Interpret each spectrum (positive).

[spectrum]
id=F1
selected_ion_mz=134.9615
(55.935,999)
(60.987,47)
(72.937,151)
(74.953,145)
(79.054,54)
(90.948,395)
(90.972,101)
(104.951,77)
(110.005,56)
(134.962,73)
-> Reads as inorganic or metal-containing ion. Retention 125 s.

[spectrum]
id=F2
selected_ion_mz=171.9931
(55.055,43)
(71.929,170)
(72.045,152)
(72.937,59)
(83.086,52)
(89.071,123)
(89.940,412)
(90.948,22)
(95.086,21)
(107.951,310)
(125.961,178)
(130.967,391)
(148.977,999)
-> Reads as inorganic or metal-containing ion. Retention 126 s.

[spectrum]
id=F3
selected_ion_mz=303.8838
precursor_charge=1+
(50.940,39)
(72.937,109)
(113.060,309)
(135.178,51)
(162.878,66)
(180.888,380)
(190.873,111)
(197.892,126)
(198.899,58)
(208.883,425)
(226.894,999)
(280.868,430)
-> Reads as inorganic or metal-containing ion. Retention 126 s.

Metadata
Instrument: Q Exactive
Run type: blank
Data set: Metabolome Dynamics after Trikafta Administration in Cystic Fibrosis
Tags: Cystic fibrosis, TRIKAFTA
Accession: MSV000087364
